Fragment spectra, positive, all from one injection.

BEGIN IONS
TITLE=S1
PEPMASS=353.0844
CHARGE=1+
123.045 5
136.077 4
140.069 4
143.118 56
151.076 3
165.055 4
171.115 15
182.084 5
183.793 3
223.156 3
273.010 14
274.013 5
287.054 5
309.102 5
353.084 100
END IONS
Fragments with one fitting formula: 151.076 C9H11O2+, 143.118 C7H15N2O+. No confident formula. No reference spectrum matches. Observed at 82 s.

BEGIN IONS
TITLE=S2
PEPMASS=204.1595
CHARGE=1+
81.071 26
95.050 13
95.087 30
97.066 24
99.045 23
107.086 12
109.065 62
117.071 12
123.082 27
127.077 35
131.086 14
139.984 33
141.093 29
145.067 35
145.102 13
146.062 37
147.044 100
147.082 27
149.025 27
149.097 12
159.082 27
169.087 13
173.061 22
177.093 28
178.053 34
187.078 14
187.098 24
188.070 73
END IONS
Tentative composition C10H22NO3+. Much of the strong signal is not assigned to this ion. Observed at 88 s.

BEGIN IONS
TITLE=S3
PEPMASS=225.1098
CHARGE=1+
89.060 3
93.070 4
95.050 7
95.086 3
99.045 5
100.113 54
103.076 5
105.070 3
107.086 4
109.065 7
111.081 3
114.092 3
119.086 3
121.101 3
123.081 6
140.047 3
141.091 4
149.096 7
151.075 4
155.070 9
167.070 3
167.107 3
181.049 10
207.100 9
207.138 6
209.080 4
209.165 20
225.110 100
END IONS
Tentative composition C10H18NaO4+. Observed at 82 s.

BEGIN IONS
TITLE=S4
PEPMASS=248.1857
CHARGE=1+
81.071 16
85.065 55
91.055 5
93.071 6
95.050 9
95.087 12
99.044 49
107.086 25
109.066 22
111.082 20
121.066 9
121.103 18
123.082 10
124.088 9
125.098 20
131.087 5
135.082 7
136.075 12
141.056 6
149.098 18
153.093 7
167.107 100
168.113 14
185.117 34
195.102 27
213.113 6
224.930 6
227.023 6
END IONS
C12H26NO4+; most likely C12H22O4 as [M+NH4]+. No structure assigned. Observed at 84 s.
Peak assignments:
- 185.117 = C10H17O3+ (C2H9NO lost)
- 167.107 = C10H15O2+ (C2H11NO2 lost)
- 121.066 = C8H9O+ (C4H17NO3 lost)
- 107.086 = C8H11+ (C4H15NO4 lost)
- 99.044 = C5H7O2+ (C7H19NO2 lost)
- 95.050 = C6H7O+ (C6H19NO3 lost)
- 93.071 = C7H9+ (C5H17NO4 lost)
- 91.055 = C7H7+ (C5H19NO4 lost)
- 85.065 = C5H9O+ (C7H17NO3 lost)

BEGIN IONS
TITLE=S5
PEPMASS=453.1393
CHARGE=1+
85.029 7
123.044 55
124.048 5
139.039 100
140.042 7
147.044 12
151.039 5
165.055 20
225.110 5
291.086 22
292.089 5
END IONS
Tentatively Catechin 7-O-glucopyranoside, OCC1OC(Oc2cc(O)c3c(c2)OC(c2ccc(O)c(O)c2)C(O)C3)C(O)C(O)C1O or a related isomer (C21H24O11, [M+H]+). Class: Flavonoids. Observed at 87 s.
Structure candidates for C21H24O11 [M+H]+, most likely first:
- 0.50 Catechin 7-O-glucopyranoside, OCC1OC(Oc2cc(O)c3c(c2)OC(c2ccc(O)c(O)c2)C(O)C3)C(O)C(O)C1O
- 0.17 Catechin-5-O-glucoside, OCC1OC(Oc2cc(O)cc3c2CC(O)C(c2ccc(O)c(O)c2)O3)C(O)C(O)C1O
- 0.07 Catechin 4'-O-glucopyranoside, OCC1OC(Oc2ccc(C3Oc4cc(O)cc(O)c4CC3O)cc2O)C(O)C(O)C1O
- 0.05 Catechin 3'-glucoside, OCC1OC(Oc2cc(C3Oc4cc(O)cc(O)c4CC3O)ccc2O)C(O)C(O)C1O
- 0.21 other
Peak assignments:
- 291.086 = C15H15O6+ (C6H10O5 lost)
- 165.055 = C9H9O3+
- 151.039 = C8H7O3+
- 147.044 = C9H7O2+
- 139.039 = C7H7O3+
- 123.044 = C7H7O2+
- 85.029 = C4H5O2+

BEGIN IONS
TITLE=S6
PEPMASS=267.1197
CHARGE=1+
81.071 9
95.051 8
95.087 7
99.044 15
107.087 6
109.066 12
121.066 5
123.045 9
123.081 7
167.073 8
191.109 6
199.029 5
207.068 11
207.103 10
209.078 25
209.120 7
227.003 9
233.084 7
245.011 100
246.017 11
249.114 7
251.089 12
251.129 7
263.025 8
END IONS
Fragments with one fitting formula: 99.044 C5H7O2+. No confident formula. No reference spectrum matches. Observed at 85 s.

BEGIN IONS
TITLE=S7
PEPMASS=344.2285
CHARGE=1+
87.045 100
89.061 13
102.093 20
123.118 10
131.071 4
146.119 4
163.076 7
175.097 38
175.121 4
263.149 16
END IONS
[M+NH4]+ of C14H30O8; best candidate, uncertain: heptaethylene glycol, OCCOCCOCCOCCOCCOCCOCCO. A better scan would help confirm this. Observed at 89 s.
Structure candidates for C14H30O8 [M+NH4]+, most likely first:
- 0.67 heptaethylene glycol, OCCOCCOCCOCCOCCOCCOCCO
- 0.33 other
Peak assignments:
- 263.149 = C12H23O6+ (C2H11NO2 lost)
- 175.097 = C8H15O4+ (C6H19NO4 lost)
- 163.076 = C10H11O2+ (C4H23NO6 lost)
- 131.071 = C6H11O3+
- 87.045 = C4H7O2+

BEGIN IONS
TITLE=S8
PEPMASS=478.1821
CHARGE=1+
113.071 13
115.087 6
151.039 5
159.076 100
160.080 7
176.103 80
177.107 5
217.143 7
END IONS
Fragments with one fitting formula: 159.076 C6H11N2O3+, 115.087 C5H11N2O+, 113.071 C5H9N2O+. No confident formula. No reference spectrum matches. Observed at 85 s.

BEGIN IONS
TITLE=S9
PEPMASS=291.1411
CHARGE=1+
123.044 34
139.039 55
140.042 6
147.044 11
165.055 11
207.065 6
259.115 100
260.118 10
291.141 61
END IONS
Tentative composition C11H24NaO7+. Another ion of the same compound would help confirm this. Observed at 85 s.
Peak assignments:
- 291.141 = C11H24NaO7+ (precursor)
- 259.115 = C10H20NaO6+ (CH4O lost)
- 139.039 = C7H7O3+ (C4H17NaO4 lost)
- 123.044 = C7H7O2+ (C4H17NaO5 lost)

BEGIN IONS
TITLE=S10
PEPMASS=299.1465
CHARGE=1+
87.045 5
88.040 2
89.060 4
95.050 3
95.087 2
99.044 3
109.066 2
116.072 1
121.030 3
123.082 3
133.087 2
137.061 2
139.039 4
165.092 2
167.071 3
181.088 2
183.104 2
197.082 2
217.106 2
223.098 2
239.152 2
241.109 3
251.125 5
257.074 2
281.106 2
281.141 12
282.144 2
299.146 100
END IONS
Composition C13H24NaO6+; not identified further. A better scan would help confirm this. Observed at 89 s.

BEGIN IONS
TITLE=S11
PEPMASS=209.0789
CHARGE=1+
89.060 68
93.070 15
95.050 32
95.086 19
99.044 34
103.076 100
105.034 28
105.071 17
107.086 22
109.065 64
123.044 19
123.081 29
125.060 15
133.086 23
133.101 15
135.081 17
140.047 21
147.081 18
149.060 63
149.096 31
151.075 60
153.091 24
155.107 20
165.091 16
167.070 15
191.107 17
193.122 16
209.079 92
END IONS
Tentative composition C9H14NaO4+. This spectrum alone may not be enough to confirm it. Observed at 82 s.
Peak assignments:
- 209.079 = C9H14NaO4+ (precursor)
- 167.070 = C9H11O3+ (H3NaO lost)
- 151.075 = C9H11O2+ (H3NaO2 lost)
- 149.060 = C9H9O2+ (H5NaO2 lost)
- 140.047 = C7H8O3+•
- 133.086 = C6H13O3+ (C3HNaO lost)
- 125.060 = C7H9O2+ (C2H5NaO2 lost)
- 123.044 = C7H7O2+ (C2H7NaO2 lost)
- 109.065 = C7H9O+ (C2H5NaO3 lost)
- 107.086 = C8H11+ (CH3NaO4 lost)
- 105.034 = C7H5O+ (C2H9NaO3 lost)
- 103.076 = C5H11O2+ (C4H3NaO2 lost)
- 99.044 = C5H7O2+ (C4H7NaO2 lost)
- 95.086 = C7H11+ (C2H3NaO4 lost)
- 95.050 = C6H7O+ (C3H7NaO3 lost)
- 93.070 = C7H9+ (C2H5NaO4 lost)
- 89.060 = C4H9O2+ (C5H5NaO2 lost)

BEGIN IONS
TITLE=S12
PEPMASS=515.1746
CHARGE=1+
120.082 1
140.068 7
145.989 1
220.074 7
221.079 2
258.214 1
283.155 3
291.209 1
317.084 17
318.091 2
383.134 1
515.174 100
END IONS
Tentative composition C21H32NaO13+. A better scan would help confirm this. Observed at 85 s.
Structure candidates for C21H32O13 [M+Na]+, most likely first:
- 0.20 COc1cc(COC2OC(COC3OCC(O)(CO)C3O)C(O)C(O)C2O)cc(OC)c1OC
- 0.80 other
Peak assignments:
- 515.174 = C21H32NaO13+ (precursor)
- 383.134 = C18H23O9+ (C3H9NaO4 lost)
- 317.084 = C11H18NaO9+ (C10H14O4 lost)
- 283.155 = C15H23O5+
- 220.074 = C12H12O4+•

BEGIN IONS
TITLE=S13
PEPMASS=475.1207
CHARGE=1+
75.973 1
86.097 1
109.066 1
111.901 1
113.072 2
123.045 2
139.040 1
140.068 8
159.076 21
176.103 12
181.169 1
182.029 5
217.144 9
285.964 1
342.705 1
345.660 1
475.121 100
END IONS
Composition C21H24NaO11+; not identified further. Another ion of the same compound would help confirm this. Observed at 88 s.

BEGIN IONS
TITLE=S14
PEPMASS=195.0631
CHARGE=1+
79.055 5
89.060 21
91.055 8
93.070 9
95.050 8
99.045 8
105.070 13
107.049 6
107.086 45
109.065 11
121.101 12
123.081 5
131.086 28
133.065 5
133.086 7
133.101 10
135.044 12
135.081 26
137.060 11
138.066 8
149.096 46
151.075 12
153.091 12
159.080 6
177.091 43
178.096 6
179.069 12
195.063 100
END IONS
Tentative composition C8H12NaO4+. Observed at 86 s.

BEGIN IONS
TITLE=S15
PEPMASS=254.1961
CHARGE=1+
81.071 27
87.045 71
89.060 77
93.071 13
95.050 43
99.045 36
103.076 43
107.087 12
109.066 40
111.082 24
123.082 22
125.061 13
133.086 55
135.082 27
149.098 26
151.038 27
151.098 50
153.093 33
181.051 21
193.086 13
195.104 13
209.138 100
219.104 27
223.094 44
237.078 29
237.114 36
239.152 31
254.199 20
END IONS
C11H28NO5+; most likely C11H24O5 as [M+NH4]+. No structure assigned. Observed at 84 s.

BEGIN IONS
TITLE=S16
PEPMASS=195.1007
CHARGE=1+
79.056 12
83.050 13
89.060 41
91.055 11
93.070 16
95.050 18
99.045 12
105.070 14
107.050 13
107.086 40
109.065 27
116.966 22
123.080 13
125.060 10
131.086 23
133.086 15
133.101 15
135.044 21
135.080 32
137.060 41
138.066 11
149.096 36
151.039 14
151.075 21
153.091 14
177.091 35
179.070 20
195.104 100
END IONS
Mass differences fit H2O to 177.091, C2H2O to 153.091, CH2O2 to 149.096, CH2O2 + H2O to 131.086. Ranked ion formulas (unconfirmed): C11H15O3+ (score 0.87, explains 95%). Assuming C11H15O3+: fragment formulas: 179.070 C10H11O3+, 177.091 C11H13O2+, 153.091 C9H13O2+, 151.075 C9H11O2+, 151.039 C8H7O3+, 149.096 C10H13O+, 137.060 C8H9O2+, 135.044 C8H7O2+, 133.101 C10H13+, 131.086 C10H11+, 125.060 C7H9O2+, 109.065 C7H9O+, 107.086 C8H11+, 107.050 C7H7O+, 105.070 C8H9+, 99.045 C5H7O2+, 95.050 C6H7O+, 93.070 C7H9+, 91.055 C7H7+, 83.050 C5H7O+. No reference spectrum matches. Observed at 82 s.

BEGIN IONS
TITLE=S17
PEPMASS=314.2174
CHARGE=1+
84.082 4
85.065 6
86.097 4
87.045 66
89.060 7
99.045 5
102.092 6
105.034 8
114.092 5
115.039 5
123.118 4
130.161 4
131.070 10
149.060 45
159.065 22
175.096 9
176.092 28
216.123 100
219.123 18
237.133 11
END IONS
Tentative composition C13H32NO7+. This spectrum alone may not be enough to confirm it. Observed at 84 s.
Peak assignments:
- 237.133 = C10H21O6+ (C3H11NO lost)
- 219.123 = C10H19O5+ (C3H13NO2 lost)
- 216.123 = C10H18NO4+ (C3H14O3 lost)
- 159.065 = C7H11O4+ (C6H21NO3 lost)
- 149.060 = C9H9O2+ (C4H23NO5 lost)
- 131.070 = C6H11O3+ (C7H21NO4 lost)
- 115.039 = C5H7O3+ (C8H25NO4 lost)
- 105.034 = C7H5O+
- 99.045 = C5H7O2+
- 89.060 = C4H9O2+
- 87.045 = C4H7O2+
- 85.065 = C5H9O+

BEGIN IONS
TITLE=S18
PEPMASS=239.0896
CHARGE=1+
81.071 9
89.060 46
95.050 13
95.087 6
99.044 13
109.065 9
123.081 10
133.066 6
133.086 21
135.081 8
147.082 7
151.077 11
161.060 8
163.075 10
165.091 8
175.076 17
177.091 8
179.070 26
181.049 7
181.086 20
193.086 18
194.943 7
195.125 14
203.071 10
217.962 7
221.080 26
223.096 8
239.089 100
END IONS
Mass differences fit H2O to 221.080. Fragments with one fitting formula: 133.086 C6H13O3+, 109.065 C7H9O+, 99.044 C5H7O2+, 95.050 C6H7O+, 89.060 C4H9O2+, 81.071 C6H9+. No confident formula. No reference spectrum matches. Observed at 85 s.

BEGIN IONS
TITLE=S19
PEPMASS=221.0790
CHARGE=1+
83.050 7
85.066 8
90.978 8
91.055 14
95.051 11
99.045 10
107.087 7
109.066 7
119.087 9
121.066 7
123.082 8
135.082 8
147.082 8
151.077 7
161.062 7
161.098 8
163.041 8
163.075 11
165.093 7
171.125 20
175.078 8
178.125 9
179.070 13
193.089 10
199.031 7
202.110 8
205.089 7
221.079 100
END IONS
Tentative composition C10H14NaO4+. A better scan would help confirm this. Observed at 83 s.

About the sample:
Listed for the study as a whole: Homo sapiens, environmental samples
MS platform: Orbitrap (Q-Exactive)
Study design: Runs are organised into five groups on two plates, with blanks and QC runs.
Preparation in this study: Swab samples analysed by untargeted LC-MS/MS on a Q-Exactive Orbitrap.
Material: swab
Accession: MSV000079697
